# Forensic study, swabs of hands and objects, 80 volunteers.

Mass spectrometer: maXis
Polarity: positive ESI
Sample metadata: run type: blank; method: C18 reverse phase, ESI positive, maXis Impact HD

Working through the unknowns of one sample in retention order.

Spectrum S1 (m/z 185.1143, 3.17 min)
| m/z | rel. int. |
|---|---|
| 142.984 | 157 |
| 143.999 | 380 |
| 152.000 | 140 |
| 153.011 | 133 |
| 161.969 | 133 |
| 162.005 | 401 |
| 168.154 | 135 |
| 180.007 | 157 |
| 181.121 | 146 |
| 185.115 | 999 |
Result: Unassigned.

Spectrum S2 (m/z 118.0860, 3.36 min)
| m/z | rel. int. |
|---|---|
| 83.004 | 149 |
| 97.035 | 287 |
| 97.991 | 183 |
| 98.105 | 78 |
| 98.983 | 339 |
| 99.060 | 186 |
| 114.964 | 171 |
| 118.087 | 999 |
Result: Best ion formula, uncertain: C5H12NO2+. Much of the strong signal is not assigned to this ion.

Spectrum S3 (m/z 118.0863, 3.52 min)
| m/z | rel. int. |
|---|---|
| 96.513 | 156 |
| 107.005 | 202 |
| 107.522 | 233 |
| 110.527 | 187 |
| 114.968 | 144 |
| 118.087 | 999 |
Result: Best ion formula, uncertain: C5H12NO2+. A better scan would help confirm this.

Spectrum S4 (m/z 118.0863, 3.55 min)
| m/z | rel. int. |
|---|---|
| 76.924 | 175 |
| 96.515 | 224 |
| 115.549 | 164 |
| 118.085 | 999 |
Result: Best ion formula, uncertain: C5H12NO2+. A better scan would help confirm this.

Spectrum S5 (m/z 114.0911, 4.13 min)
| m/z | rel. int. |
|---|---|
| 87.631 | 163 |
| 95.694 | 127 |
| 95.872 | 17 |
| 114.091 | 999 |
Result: The ion is C6H12NO+. A better scan would help confirm this.

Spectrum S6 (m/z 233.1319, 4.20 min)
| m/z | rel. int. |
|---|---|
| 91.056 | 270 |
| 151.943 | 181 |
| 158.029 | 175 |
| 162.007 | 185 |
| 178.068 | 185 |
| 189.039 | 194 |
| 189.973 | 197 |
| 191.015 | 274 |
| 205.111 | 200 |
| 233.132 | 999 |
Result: Best ion formula, uncertain: C18H17+. Possibly formed in the source. Much of the strong signal is not assigned to this ion.

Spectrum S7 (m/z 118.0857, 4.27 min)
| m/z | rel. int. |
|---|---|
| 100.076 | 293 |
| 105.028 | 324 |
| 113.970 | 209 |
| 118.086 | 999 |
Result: The ion is C5H12NO2+.

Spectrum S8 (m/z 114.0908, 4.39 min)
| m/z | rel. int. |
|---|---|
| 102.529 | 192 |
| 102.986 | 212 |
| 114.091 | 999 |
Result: Best ion formula, uncertain: C6H12NO+. A better scan would help confirm this.
